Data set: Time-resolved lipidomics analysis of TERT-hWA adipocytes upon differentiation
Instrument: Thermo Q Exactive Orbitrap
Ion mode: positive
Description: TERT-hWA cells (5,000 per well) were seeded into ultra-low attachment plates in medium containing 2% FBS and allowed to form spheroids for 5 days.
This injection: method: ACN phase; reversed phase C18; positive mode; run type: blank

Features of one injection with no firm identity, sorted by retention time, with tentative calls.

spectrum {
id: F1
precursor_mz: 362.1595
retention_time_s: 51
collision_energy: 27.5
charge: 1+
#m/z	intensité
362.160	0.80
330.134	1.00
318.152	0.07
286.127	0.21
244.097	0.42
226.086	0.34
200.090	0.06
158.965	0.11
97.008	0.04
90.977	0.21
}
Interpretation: Mass differences fit CH4O to 330.134. Candidate ion formulas, none certain: C19H24NO6+ (score 0.58, explains 44%). If C19H24NO6+: fragment formulas: 330.134 C18H20NO5+, 244.097 C14H14NO3+, 226.086 C14H12NO2+.

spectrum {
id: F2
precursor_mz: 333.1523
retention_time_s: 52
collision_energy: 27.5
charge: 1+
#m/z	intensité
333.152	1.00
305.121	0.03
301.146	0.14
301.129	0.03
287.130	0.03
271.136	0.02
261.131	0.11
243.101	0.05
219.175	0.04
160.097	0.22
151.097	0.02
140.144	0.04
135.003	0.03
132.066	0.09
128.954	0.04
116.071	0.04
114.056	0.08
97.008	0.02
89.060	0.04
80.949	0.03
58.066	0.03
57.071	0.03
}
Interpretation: Composition C13H26NaO8+; not identified further. Another ion of the same compound would help confirm this.

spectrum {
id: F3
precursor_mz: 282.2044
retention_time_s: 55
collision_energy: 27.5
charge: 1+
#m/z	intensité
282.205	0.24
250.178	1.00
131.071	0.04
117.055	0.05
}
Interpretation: Mass differences fit CH4O to 250.178. Candidate ion formulas, none certain: C14H29NNaO3+ (score 0.15, explains 78%).

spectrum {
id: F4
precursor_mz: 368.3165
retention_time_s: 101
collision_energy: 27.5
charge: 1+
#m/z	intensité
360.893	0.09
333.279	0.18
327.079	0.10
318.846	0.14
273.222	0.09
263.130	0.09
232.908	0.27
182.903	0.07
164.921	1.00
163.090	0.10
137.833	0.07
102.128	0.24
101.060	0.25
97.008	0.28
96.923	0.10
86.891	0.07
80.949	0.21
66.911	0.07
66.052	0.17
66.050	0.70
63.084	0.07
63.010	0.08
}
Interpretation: Mass differences fit H2O + NH3 to 333.279. By mass alone: 102.128 C6H16N+, 101.060 C5H9O2+.

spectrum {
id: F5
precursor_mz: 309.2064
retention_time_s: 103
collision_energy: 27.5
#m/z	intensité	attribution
309.205	0.34	C18H29O4+ (precursor)
253.144	1.00	C14H21O4+ (C4H8 lost)
235.169	0.12	C15H23O2+ (C3H6O2 lost)
225.149	0.09	C13H21O3+ (C5H8O lost)
207.102	0.21	C12H15O3+
193.123	0.17	C12H17O2+
179.108	0.13	C11H15O2+
166.917	0.28
166.803	0.08
164.921	0.80
134.080	0.08
117.091	0.10	C6H13O2+
115.040	0.19	C5H7O3+
102.017	0.09
97.009	0.14
97.006	0.14
89.060	0.14
83.086	0.10	C6H11+
80.949	0.38
69.997	0.09
59.050	0.66	C3H7O+
57.071	0.28	C4H9+
}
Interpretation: Tentative composition C18H29O4+. The spectrum may be mixed.
Candidates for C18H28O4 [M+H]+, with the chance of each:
- 5-O-Methylembelin, CCCCCCCCCCCC1=C(O)C(=O)C=C(OC)C1=O: 0.16
- other: 0.84

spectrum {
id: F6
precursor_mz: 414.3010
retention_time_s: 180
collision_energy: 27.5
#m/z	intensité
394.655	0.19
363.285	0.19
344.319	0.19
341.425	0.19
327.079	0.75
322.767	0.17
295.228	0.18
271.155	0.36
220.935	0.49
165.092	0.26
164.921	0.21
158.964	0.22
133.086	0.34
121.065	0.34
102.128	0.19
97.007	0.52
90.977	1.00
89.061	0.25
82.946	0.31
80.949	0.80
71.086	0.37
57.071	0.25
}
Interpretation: By mass alone: 165.092 C10H13O2+, 133.086 C6H13O3+, 121.065 C8H9O+, 102.128 C6H16N+. The spectrum may be mixed.

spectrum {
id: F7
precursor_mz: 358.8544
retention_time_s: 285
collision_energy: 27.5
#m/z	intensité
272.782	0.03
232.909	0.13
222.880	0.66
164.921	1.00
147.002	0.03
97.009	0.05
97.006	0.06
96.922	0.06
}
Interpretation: Reads as inorganic or metal-containing ion. The spectrum may be mixed.

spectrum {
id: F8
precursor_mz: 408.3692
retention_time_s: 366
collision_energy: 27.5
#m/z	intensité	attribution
346.202	0.06
311.105	0.18
251.047	1.00
232.910	0.06
222.880	0.15
204.914	0.07
195.123	0.58	C8H19O5+
178.903	0.07
177.112	0.12
164.921	0.17
162.129	0.06
149.118	0.10	C7H17O3+
149.024	0.08
133.086	0.54
107.071	0.13	C4H11O3+
97.008	0.33
90.977	0.29
89.060	0.68
57.979	0.06
57.977	0.06
57.071	0.09	C4H9+
}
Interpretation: Tentative composition C22H50NO5+. The spectrum may be mixed.
Candidates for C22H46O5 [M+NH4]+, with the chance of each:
- 2-[2-[2-(2-tetradecoxyethoxy)ethoxy]ethoxy]ethanol, CCCCCCCCCCCCCCOCCOCCOCCOCCO: 0.39
- CCCCCCCCCCCCC(C)OCCOCCOCCOCCO (in silico): 0.03
- other: 0.58
